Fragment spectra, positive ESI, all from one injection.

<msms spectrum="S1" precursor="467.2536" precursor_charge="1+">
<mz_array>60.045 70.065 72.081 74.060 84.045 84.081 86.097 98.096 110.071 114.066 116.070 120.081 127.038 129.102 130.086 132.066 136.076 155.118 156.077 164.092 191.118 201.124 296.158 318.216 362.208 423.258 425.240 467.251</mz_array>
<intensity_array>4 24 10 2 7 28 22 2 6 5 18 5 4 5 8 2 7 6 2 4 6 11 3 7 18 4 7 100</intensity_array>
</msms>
By mass alone: 132.066 C5H10NO3+, 120.081 C8H10N+, 116.070 C5H10NO2+, 98.096 C6H12N+, 86.097 C5H12N+, 84.081 C5H10N+, 84.045 C4H6NO+, 74.060 C3H8NO+, 72.081 C4H10N+, 70.065 C4H8N+, 60.045 C2H6NO+. Possible markers: 120.081 (phenylalanine immonium), 86.097 (leucine or isoleucine immonium), 84.081 (lysine or pipecolate immonium). tR 1.8 min.

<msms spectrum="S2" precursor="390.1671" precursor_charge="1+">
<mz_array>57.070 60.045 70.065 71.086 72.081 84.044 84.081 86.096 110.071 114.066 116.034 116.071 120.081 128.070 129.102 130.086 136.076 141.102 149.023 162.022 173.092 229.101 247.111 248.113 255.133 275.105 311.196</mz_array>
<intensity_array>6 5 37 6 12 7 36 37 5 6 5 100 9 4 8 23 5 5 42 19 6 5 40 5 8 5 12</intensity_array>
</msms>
By mass alone: 120.081 C8H10N+, 116.071 C5H10NO2+, 116.034 C4H6NO3+, 86.096 C5H12N+, 84.081 C5H10N+, 84.044 C4H6NO+, 72.081 C4H10N+, 71.086 C5H11+, 70.065 C4H8N+, 60.045 C2H6NO+, 57.070 C4H9+. Possible markers: 86.096 (leucine or isoleucine immonium), 84.081 (lysine or pipecolate immonium), 70.065 (proline immonium). Formula candidates: C19H24N3O6+ (96% of fragment height). tR 1.8 min.

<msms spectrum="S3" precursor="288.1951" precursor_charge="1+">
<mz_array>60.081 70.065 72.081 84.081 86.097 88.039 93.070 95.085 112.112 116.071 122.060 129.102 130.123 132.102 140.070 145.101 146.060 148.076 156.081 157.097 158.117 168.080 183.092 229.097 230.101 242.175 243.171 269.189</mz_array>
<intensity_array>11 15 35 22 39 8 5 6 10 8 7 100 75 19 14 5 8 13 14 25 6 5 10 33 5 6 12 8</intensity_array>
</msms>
By mass alone: 156.081 C11H10N+, 145.101 C11H13+, 116.071 C5H10NO2+, 112.112 C7H14N+, 95.085 C7H11+, 88.039 C3H6NO2+, 86.097 C5H12N+, 84.081 C5H10N+, 72.081 C4H10N+, 70.065 C4H8N+, 60.081 C3H10N+. Possible markers: 86.097 (leucine or isoleucine immonium), 84.081 (lysine or pipecolate immonium), 70.065 (proline immonium). tR 1.8 min.

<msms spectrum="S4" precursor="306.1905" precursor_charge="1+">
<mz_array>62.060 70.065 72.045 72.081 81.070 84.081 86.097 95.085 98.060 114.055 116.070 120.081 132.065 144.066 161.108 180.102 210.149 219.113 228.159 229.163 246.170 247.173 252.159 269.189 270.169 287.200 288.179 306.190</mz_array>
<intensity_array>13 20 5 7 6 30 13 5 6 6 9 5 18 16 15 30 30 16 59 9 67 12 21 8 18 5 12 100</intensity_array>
<label>"C2H8NO+" "C4H8N+" "C3H6NO+" "C4H10N+" "C6H9+" "C5H10N+" "C5H12N+" "C7H11+" "C5H8NO+" "C5H8NO2+" "C5H10NO2+" "C8H10N+" "C5H10NO3+" "C6H10NO3+" "" "" "C12H20NO2+" "" "C12H22NO3+" "" "C12H24NO4+" "" "C14H22NO3+" "" "C14H24NO4+" "" "C14H26NO5+" "C14H28NO6+ (precursor)"</label>
</msms>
Ion C14H28NO6+, likely [M+H]+ of C14H27NO6; structure open. Estimated probability 0.87. tR 1.8 min.

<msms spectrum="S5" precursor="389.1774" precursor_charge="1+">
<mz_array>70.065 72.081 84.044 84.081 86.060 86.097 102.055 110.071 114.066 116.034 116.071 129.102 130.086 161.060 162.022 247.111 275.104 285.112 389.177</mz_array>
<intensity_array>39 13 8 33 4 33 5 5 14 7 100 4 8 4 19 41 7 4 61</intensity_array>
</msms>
By mass alone: 116.071 C5H10NO2+, 116.034 C4H6NO3+, 102.055 C4H8NO2+, 86.097 C5H12N+, 84.081 C5H10N+, 84.044 C4H6NO+, 72.081 C4H10N+, 70.065 C4H8N+. Possible markers: 86.097 (leucine or isoleucine immonium), 84.081 (lysine or pipecolate immonium), 70.065 (proline immonium). tR 1.8 min.

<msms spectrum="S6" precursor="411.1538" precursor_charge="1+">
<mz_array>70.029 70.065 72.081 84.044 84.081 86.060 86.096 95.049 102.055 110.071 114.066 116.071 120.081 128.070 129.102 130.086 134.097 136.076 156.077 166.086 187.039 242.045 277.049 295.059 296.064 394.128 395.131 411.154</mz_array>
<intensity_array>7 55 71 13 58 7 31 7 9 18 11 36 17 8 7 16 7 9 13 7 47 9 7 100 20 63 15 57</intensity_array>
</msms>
Neutral losses: NH3 to 394.128. By mass alone: 134.097 C9H12N+, 120.081 C8H10N+, 116.071 C5H10NO2+, 102.055 C4H8NO2+, 86.096 C5H12N+, 86.060 C4H8NO+, 84.081 C5H10N+, 84.044 C4H6NO+, 72.081 C4H10N+, 70.065 C4H8N+, 70.029 C3H4NO+. Possible markers: 120.081 (phenylalanine immonium), 86.096 (leucine or isoleucine immonium), 84.081 (lysine or pipecolate immonium). Formula candidates: C14H27N4O8S+ (92% of fragment height); C20H24N2NaO6+ (97% of fragment height); C17H23N4O8+ (97% of fragment height). tR 1.8 min.

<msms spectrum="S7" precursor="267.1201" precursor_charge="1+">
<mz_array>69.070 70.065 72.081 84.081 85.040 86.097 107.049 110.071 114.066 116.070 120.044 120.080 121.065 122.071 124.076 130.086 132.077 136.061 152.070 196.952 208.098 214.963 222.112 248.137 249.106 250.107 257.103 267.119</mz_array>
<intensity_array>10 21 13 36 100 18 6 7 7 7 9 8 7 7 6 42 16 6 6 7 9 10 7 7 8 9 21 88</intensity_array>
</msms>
By mass alone: 116.070 C5H10NO2+, 86.097 C5H12N+, 85.040 C3H5N2O+, 84.081 C5H10N+, 72.081 C4H10N+, 70.065 C4H8N+, 69.070 C5H9+. Possible markers: 86.097 (leucine or isoleucine immonium), 84.081 (lysine or pipecolate immonium), 70.065 (proline immonium). Formula candidates: C10H15N6O3+ (76% of fragment height). tR 1.8 min.

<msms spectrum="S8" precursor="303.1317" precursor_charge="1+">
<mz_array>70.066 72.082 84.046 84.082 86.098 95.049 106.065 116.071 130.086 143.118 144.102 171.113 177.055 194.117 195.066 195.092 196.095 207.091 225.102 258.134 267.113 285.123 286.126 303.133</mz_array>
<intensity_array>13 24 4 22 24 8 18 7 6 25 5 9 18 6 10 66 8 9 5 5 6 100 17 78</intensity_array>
<label>"" "C4H10N+" "" "C5H10N+" "C5H12N+" "C6H7O+" "C7H8N+" "C5H10NO2+" "C6H12NO2+" "" "C7H14NO2+" "C8H15N2O2+" "C10H9O3+" "C11H16NO2+" "C10H11O4+" "C13H11N2+" "" "C14H11N2+" "C14H13N2O+" "" "C16H15N2O2+" "C16H17N2O3+" "" "C16H19N2O4+ (precursor)"</label>
</msms>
Ion C16H19N2O4+, likely [M+H]+ of C16H18N2O4; structure open. Estimated probability 0.86. tR 1.8 min.
Possible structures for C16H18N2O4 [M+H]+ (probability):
- Aspergillspin B, OCC(O)C(O)CC(O)c1nccc2c1[nH]c1ccccc12 52%
- none of these 48%

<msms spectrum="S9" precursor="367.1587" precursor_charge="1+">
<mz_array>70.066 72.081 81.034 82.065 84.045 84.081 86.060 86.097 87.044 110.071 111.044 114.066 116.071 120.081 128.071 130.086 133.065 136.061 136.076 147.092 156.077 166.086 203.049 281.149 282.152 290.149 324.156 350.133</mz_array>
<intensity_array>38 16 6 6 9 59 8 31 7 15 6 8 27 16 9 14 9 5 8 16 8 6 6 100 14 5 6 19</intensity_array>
<label>"C4H8N+" "C4H10N+" "C5H5O+" "C5H8N+" "C4H6NO+" "C5H10N+" "C4H8NO+" "C5H12N+" "C4H7O2+" "C5H8N3+" "C6H7O2+" "C4H8N3O+" "C5H10NO2+" "C8H10N+" "C6H10NO2+" "C6H12NO2+" "C9H9O+" "C4H10NO4+" "C8H10NO+" "C9H11N2+" "C6H10N3O2+" "C9H12NO2+" "" "C14H21N2O4+" "" "C15H20N3O3+" "C15H22N3O5+" "C16H20N3O6+"</label>
</msms>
Best ion formula, uncertain: C16H23N4O6+. A better scan would help confirm this. Estimated probability 0.73. tR 1.7 min.

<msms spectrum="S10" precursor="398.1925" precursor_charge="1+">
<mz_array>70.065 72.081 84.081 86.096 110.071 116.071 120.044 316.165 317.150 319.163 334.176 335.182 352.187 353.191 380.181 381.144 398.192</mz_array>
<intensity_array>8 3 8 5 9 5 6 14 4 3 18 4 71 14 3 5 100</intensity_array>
<label>"C4H8N+" "C4H10N+" "C5H10N+" "C5H12N+" "C5H8N3+" "C5H10NO2+" "C7H6NO+" "C17H22N3O3+" "C17H21N2O4+" "C17H23N2O4+" "C17H24N3O4+" "" "C17H26N3O5+" "" "C18H26N3O6+" "" "C18H28N3O7+ (precursor)"</label>
</msms>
Best ion formula, uncertain: C18H28N3O7+. Estimated probability 0.64. tR 1.8 min.

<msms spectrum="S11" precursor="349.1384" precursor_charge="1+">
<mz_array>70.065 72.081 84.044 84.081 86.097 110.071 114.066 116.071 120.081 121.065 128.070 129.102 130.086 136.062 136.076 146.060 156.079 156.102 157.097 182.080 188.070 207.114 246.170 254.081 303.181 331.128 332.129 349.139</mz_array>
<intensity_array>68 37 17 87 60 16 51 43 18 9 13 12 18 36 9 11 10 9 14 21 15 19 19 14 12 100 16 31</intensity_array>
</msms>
Neutral losses: H2O to 331.128, C8H13NO5 to 146.060. Formula candidates: C17H21N2O6+ (92% of fragment height). If right, neutral C17H20N2O6, [M+H]+. Assuming C17H21N2O6+: fragment formulas: 331.128 C17H19N2O5+, 254.081 C15H12NO3+, 207.114 C11H15N2O2+, 188.070 C11H10NO2+, 182.080 C9H12NO3+, 157.097 C7H13N2O2+, 156.102 C8H14NO2+, 146.060 C9H8NO+, 136.076 C8H10NO+, 136.062 C4H10NO4+, 130.086 C6H12NO2+, 129.102 C6H13N2O+, 128.070 C6H10NO2+, 121.065 C8H9O+, 120.081 C8H10N+, 116.071 C5H10NO2+, 86.097 C5H12N+, 84.081 C5H10N+, 84.044 C4H6NO+, 72.081 C4H10N+, 70.065 C4H8N+. tR 1.8 min.

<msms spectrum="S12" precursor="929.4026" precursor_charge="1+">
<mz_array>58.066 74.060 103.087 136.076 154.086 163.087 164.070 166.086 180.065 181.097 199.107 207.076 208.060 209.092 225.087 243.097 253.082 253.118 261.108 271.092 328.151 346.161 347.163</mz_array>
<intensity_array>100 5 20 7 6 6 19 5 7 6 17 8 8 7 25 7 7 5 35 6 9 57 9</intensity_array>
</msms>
By mass alone: 103.087 C4H11N2O+, 74.060 C3H8NO+, 58.066 C3H8N+. tR 1.8 min.

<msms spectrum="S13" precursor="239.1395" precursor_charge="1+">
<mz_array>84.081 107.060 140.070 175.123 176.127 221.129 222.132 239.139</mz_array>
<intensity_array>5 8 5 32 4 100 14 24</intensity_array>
<label>"C5H10N+" "C6H7N2+" "C7H10NO2+" "C11H15N2+" "" "C12H17N2O2+" "" "C12H19N2O3+ (precursor)"</label>
</msms>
Ion C12H19N2O3+, likely [M+H]+ of C12H18N2O3; structure open. Class: Carboxylic acids and derivatives. Estimated probability 0.83. tR 1.8 min.

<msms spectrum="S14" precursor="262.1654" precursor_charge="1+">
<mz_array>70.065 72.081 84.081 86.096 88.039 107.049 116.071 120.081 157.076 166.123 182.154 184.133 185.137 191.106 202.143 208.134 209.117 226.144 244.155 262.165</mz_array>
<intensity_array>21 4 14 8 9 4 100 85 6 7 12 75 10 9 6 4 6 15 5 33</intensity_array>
<label>"C4H8N+" "C4H10N+" "C5H10N+" "C5H12N+" "C3H6NO2+" "C7H7O+" "C5H10NO2+" "C8H10N+" "" "C10H16NO+" "C11H20NO+" "C10H18NO2+" "" "C12H15O2+" "C10H20NO3+" "C12H18NO2+" "C12H17O3+" "C12H20NO3+" "C12H22NO4+" "C12H24NO5+ (precursor)"</label>
</msms>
Ion C12H24NO5+, likely [M+H]+ of C12H23NO5; structure open. Estimated probability 0.75. tR 1.8 min.

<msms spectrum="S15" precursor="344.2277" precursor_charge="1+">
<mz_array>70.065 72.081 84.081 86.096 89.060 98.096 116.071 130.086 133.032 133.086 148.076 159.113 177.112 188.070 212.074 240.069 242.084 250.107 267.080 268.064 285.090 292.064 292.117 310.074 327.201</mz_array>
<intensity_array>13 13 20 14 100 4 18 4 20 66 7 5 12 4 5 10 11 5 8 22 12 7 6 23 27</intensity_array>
<label>"" "" "" "" "C4H9O2+ (*CCOCCO)" "" "" "" "" "" "" "" "C8H17O4+ (*CCOCCOCCOCCO)" "" "" "" "" "" "" "" "" "" "" "" "C14H31O8+"</label>
</msms>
[M+NH4]+ of C14H30O8, probably heptaethylene glycol, OCCOCCOCCOCCOCCOCCOCCO. Estimated probability 0.82. tR 1.8 min.
Possible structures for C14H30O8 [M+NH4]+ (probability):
- heptaethylene glycol, OCCOCCOCCOCCOCCOCCOCCO 82%
- none of these 18%

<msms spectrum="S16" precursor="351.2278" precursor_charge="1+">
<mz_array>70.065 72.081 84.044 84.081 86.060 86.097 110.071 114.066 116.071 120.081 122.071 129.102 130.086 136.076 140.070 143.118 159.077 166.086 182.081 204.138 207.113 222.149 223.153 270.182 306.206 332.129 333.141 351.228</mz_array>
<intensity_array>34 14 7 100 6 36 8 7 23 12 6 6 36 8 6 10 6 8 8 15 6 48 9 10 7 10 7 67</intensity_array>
<label>"C4H8N+" "C4H10N+" "C4H6NO+" "C5H10N+" "C4H8NO+" "C5H12N+" "" "" "C5H10NO2+" "C8H10N+" "" "C6H13N2O+" "C6H12NO2+" "C8H10NO+" "C7H10NO2+" "C7H15N2O+" "C6H11N2O3+" "C9H12NO2+" "C9H12NO3+" "C13H18NO+" "C11H15N2O2+" "C13H20NO2+" "" "" "C18H28NO3+" "" "" "C19H31N2O4+ (precursor)"</label>
</msms>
Best ion formula, uncertain: C19H31N2O4+. A better scan would help confirm this. Estimated probability 0.81. tR 1.8 min.

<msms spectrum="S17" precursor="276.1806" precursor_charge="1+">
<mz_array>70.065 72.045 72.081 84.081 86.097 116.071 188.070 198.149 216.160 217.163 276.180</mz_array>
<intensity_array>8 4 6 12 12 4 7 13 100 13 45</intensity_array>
<label>"C4H8N+" "C3H6NO+" "C4H10N+" "C5H10N+" "C5H12N+" "C5H10NO2+" "" "C11H20NO2+" "C11H22NO3+" "" "C13H26NO5+ (precursor)"</label>
</msms>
Ion C13H26NO5+, likely [M+H]+ of C13H25NO5; structure open. Estimated probability 0.85. tR 1.8 min.

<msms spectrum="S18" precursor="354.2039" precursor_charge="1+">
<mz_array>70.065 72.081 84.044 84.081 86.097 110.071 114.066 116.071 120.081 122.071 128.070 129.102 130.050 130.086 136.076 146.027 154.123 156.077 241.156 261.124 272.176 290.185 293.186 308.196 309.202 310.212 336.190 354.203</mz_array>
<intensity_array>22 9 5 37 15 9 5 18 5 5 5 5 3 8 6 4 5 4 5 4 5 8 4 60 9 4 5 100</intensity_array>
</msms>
By mass alone: 130.050 C5H8NO3+, 120.081 C8H10N+, 116.071 C5H10NO2+, 86.097 C5H12N+, 84.081 C5H10N+, 84.044 C4H6NO+, 72.081 C4H10N+, 70.065 C4H8N+. Possible markers: 86.097 (leucine or isoleucine immonium), 84.081 (lysine or pipecolate immonium), 70.065 (proline immonium). Formula candidates: C17H28N3O5+ (95% of fragment height). tR 1.8 min.

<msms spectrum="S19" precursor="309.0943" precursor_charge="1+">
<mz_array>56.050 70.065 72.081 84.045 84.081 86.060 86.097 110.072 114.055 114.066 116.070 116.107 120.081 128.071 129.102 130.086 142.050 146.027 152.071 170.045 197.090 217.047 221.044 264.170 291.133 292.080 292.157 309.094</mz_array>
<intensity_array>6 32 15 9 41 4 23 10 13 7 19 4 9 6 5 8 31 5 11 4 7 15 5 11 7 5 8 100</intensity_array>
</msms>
By mass alone: 142.050 C6H8NO3+, 120.081 C8H10N+, 116.070 C5H10NO2+, 114.055 C5H8NO2+, 86.097 C5H12N+, 86.060 C4H8NO+, 84.081 C5H10N+, 84.045 C4H6NO+, 72.081 C4H10N+, 70.065 C4H8N+, 56.050 C3H6N+. Possible markers: 120.081 (phenylalanine immonium), 86.097 (leucine or isoleucine immonium), 84.081 (lysine or pipecolate immonium). tR 1.8 min.

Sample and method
Organism or sample type: Mus musculus
MS platform: Q Exactive
Study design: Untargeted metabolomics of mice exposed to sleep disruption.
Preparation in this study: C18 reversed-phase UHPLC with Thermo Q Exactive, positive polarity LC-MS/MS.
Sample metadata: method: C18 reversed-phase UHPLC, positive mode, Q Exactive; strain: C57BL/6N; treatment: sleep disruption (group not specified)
Title: ONR MouseStudy
